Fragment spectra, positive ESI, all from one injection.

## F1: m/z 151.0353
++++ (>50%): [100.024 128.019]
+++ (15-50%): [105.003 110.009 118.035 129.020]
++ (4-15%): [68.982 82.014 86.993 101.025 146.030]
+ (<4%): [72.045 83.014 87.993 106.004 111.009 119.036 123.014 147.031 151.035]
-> Reads as magnesium adduct ion (MgC5H7N2O2+). Eluted at 0.2 min.

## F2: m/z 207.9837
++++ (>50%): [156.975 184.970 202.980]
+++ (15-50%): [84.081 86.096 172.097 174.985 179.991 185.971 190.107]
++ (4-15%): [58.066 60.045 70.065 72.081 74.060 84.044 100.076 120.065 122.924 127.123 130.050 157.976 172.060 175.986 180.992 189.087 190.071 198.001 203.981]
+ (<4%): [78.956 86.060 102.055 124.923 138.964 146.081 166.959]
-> No annotation. Eluted at 0.2 min.

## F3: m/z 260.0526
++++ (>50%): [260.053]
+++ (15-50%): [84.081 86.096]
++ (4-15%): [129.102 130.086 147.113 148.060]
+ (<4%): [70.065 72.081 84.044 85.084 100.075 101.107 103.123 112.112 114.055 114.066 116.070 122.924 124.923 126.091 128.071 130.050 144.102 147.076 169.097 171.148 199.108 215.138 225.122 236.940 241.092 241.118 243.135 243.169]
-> Tentatively N-acetylglucosamine, CC(=O)NC1C(O)OC(CO)C(O)C1O or a related isomer (C8H15NO6, [M+K]+). This ion alone may not settle the call. Eluted at 0.3 min.
Assigned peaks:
70.065: C4H8N+
72.081: C4H10N+
84.044: C4H6NO+
84.081: C5H10N+
86.096: C5H12N+
100.075: C5H10NO+
116.070: C5H10NO2+
128.071: C6H10NO2+
130.050: C5H8NO3+
130.086: C6H12NO2+
148.060: C5H10NO4+
260.053: precursor

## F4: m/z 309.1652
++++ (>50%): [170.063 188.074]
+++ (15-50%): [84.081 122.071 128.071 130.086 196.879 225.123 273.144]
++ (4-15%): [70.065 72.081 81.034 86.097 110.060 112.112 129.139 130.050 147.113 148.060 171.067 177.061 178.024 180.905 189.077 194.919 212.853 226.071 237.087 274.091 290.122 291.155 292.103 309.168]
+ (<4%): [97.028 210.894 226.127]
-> The ion is C12H25N2O7+. A better scan would help confirm this. Much of the strong signal is not assigned to this ion. Eluted at 0.3 min.

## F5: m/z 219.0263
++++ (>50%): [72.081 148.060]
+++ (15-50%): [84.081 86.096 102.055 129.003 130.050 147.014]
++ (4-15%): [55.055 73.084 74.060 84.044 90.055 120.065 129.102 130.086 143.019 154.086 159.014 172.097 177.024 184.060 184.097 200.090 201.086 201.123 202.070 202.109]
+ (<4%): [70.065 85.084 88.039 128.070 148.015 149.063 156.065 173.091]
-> Small ions: 130.050 C5H8NO3+, 102.055 C4H8NO2+, 90.055 C3H8NO2+, 84.044 C4H6NO+, 74.060 C3H8NO+. Eluted at 0.3 min.

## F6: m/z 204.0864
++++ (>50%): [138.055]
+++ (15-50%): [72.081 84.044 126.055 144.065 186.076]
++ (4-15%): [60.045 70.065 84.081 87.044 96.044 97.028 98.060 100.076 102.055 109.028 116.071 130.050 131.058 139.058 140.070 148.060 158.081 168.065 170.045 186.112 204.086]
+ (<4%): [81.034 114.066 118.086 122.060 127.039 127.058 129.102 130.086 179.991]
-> [M+H-H2O]+ of C8H15NO6; probably N-acetylglucosamine, CC(=O)NC1C(O)OC(CO)C(O)C1O or a near isomer. Eluted at 0.3 min.
Assigned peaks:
60.045: C2H6NO+
70.065: C4H8N+
72.081: C4H10N+
84.044: C4H6NO+
84.081: C5H10N+
87.044: C4H7O2+
96.044: C5H6NO+
97.028: C5H5O2+
98.060: C5H8NO+
100.076: C5H10NO+
102.055: C4H8NO2+
109.028: C6H5O2+ loss of C2H9NO3
116.071: C5H10NO2+ loss of C3H4O3
126.055: C6H8NO2+ loss of C2H6O3
130.050: C5H8NO3+ loss of C3H6O2
138.055: C7H8NO2+ loss of CH6O3
140.070: C7H10NO2+ loss of CH2O2 + H2O
144.065: C6H10NO3+ loss of C2H4O2
148.060: C5H10NO4+ loss of C3H4O
158.081: C7H12NO3+ loss of CH2O2
168.065: C8H10NO3+ loss of 2 H2O
170.045: C7H8NO4+ loss of CH6O
186.076: C8H12NO4+ loss of H2O
204.086: precursor
Structure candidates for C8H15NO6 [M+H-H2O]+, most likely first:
N-acetylglucosamine, CC(=O)NC1C(O)OC(CO)C(O)C1O, p=0.44
N-Acetyl-D-Mannosamine, CC(=O)NC(C=O)C(O)C(O)C(O)CO, p=0.05
CC(=O)NC1C(O)C(O)OC(CO)C1O, p=0.04
none of these, p=0.47

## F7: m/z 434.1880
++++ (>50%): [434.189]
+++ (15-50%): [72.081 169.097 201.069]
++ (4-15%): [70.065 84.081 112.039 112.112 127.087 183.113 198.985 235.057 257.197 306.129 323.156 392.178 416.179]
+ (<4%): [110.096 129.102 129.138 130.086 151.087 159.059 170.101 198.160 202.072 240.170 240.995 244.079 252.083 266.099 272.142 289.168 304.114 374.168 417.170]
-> C17H32N5O4S2+; most likely C17H31N5O4S2 as [M+H]+. No structure assigned. Likely class: Carboxylic acids and derivatives. Eluted at 0.3 min.
Assigned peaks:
70.065: C4H8N+
72.081: C4H10N+
84.081: C5H10N+
110.096: C7H12N+
112.039: C5H6NO2+
112.112: C7H14N+
127.087: C6H11N2O+
129.102: C6H13N2O+
129.138: C7H17N2+
130.086: C6H12NO2+
151.087: C8H11N2O+
159.059: C6H11N2OS+
169.097: C8H13N2O2+
183.113: C9H15N2O2+
198.160: C10H20N3O+
240.170: C12H22N3O2+
257.197: C12H25N4O2+
266.099: C9H20N3O2S2+
272.142: C12H22N3O2S+
289.168: C12H25N4O2S+
304.114: C12H22N3O2S2+
306.129: C12H24N3O2S2+
323.156: C12H27N4O2S2+
374.168: C15H28N5O2S2+ loss of C2H4O2
392.178: C15H30N5O3S2+ loss of C2H2O
416.179: C17H30N5O3S2+ loss of H2O
434.189: precursor

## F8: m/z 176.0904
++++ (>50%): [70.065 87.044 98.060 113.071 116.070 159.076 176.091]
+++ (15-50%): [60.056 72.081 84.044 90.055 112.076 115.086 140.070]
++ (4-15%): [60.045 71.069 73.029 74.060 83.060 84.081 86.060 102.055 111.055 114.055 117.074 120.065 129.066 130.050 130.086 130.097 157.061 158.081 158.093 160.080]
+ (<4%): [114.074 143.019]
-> C7H14NO4+; most likely C7H13NO4 as [M+H]+. No structure assigned. Eluted at 0.3 min.
Assigned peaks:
60.045: C2H6NO+
70.065: C4H8N+
72.081: C4H10N+
73.029: C3H5O2+
74.060: C3H8NO+
84.044: C4H6NO+ loss of C3H8O3
84.081: C5H10N+ loss of C2H4O4
86.060: C4H8NO+ loss of C3H6O3
87.044: C4H7O2+ loss of C3H7NO2
90.055: C3H8NO2+ loss of C4H6O2
98.060: C5H8NO+ loss of C2H6O3
102.055: C4H8NO2+ loss of C3H6O2
112.076: C6H10NO+ loss of CH2O2 + H2O
114.055: C5H8NO2+ loss of C2H6O2
116.070: C5H10NO2+ loss of C2H4O2
120.065: C4H10NO3+ loss of C3H4O
130.050: C5H8NO3+ loss of C2H6O
130.086: C6H12NO2+ loss of CH2O2
140.070: C7H10NO2+ loss of 2 H2O
158.081: C7H12NO3+ loss of H2O
176.091: precursor
Structure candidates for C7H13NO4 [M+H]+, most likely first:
CC(CC(=O)O)NC(C)C(=O)O, p=0.24
Spermidic acid, O=C(O)CCCNCCC(=O)O, p=0.11
none of these, p=0.65

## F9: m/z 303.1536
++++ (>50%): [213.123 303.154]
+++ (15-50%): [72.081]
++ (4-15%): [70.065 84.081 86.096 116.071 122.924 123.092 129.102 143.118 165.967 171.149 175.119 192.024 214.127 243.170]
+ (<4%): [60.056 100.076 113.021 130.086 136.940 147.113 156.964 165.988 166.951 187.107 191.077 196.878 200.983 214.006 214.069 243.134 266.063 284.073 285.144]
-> Mass differences fit C6H12O6 to 123.092. Ranked ion formulas (unconfirmed): C13H23N2O6+ 0.65. If right, neutral C13H22N2O6, [M+H]+. Assuming C13H23N2O6+: assigned ions: 285.144 C13H21N2O5+, 243.134 C11H19N2O4+, 213.123 C10H17N2O3+, 187.107 C8H15N2O3+, 171.149 C9H19N2O+, 147.113 C6H15N2O2+, 143.118 C7H15N2O+, 130.086 C6H12NO2+, 129.102 C6H13N2O+, 123.092 C7H11N2+, 116.071 C5H10NO2+, 100.076 C5H10NO+, 86.096 C5H12N+, 84.081 C5H10N+, 72.081 C4H10N+, 70.065 C4H8N+. Eluted at 0.3 min.

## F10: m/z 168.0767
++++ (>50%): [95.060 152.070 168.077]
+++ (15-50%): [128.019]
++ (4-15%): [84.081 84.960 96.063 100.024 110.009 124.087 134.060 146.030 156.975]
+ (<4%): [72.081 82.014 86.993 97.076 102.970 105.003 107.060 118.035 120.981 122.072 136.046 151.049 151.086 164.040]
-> [M+H]+ of C7H9N3O2, probably Spinacine, O=C(O)C1Cc2[nH]cnc2CN1. Eluted at 0.2 min.

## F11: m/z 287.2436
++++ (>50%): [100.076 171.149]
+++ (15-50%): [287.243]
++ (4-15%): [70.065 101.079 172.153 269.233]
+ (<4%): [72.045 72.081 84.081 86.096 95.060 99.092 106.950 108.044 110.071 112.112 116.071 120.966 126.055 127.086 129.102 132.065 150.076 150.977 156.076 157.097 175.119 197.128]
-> [M+H]+ of C14H30N4O2, probably N1,N12-Diacetylspermine, CC(=O)NCCCNCCCCNCCCNC(C)=O. Eluted at 0.3 min.
Assigned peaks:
70.065: C4H8N+
100.076: C5H10NO+ (*CCCNC(C)=O)
171.149: C9H19N2O+ (*CCCCNCCCNC(C)=O)
269.233: C14H29N4O+ loss of H2O
287.243: precursor
Structure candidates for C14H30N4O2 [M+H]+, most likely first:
N1,N12-Diacetylspermine, CC(=O)NCCCNCCCCNCCCNC(C)=O, p=0.73
none of these, p=0.27

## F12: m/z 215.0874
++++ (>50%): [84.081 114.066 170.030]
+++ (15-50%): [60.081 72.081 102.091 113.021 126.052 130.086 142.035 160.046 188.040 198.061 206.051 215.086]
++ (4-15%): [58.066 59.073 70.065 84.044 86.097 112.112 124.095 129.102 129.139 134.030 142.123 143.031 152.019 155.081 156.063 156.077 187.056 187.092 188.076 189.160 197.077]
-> Mass differences fit NH3 to 198.061, C2H7N to 170.030. Eluted at 0.2 min.

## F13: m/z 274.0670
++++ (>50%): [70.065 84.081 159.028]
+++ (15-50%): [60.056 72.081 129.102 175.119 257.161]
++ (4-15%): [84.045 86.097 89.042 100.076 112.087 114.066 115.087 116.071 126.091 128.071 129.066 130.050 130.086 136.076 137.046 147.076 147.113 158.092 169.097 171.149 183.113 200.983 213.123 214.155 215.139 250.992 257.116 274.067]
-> Small ions: 130.050 C5H8NO3+, 129.066 C5H9N2O2+, 116.071 C5H10NO2+, 115.087 C5H11N2O+, 86.097 C5H12N+, 84.081 C5H10N+, 84.045 C4H6NO+, 72.081 C4H10N+, 70.065 C4H8N+. Commonly read as 84.081 (lysine or pipecolate immonium), 70.065 (proline immonium), though other structures fit. Ranked ion formulas (unconfirmed): C9H12N3O7+ 0.44. Eluted at 0.3 min.

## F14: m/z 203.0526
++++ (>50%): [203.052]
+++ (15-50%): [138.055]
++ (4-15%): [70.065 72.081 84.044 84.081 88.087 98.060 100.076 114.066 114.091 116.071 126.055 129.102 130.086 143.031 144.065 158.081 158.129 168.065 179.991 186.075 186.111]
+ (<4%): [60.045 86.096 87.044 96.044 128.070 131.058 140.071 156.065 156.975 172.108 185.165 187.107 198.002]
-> Mass differences fit C2H4O2 to 143.031. Small ions: 87.044 C4H7O2+, 84.044 C4H6NO+, 60.045 C2H6NO+. Commonly read as 84.044 (glutamate or glutamine fragment), though other structures fit. Eluted at 0.3 min.

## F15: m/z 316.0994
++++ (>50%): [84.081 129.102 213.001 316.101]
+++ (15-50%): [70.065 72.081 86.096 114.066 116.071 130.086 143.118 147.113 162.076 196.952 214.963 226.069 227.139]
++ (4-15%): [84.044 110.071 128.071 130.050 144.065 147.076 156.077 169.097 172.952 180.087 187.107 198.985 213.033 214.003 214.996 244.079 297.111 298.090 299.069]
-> Tentatively N-Acetylmuramic Acid, CC(=O)NC1C(O)OC(CO)C(O)C1OC(C)C(=O)O or a related isomer (C11H19NO8, [M+Na]+). This ion alone may not settle the call. Eluted at 0.3 min.
Assigned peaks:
70.065: C4H8N+
72.081: C4H10N+
84.044: C4H6NO+
84.081: C5H10N+
86.096: C5H12N+
116.071: C5H10NO2+
128.071: C6H10NO2+
130.050: C5H8NO3+
130.086: C6H12NO2+
144.065: C6H10NO3+
162.076: C6H12NO4+
180.087: C6H14NO5+
198.985: C5H4NaO7+
213.001: C6H6NaO7+
226.069: C8H13NNaO5+ loss of C3H6O3
244.079: C8H15NNaO6+ loss of C3H4O2
298.090: C11H17NNaO7+ loss of H2O
316.101: precursor

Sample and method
Sample origin: Mus musculus
Acquired on: Q Exactive
Preparation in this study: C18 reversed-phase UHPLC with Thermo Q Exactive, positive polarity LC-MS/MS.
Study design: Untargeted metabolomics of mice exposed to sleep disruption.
Strain: C57BL/6N
Method: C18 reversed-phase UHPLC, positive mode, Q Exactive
Treatment: sleep disruption (group not specified)
Title: ONR MouseStudy
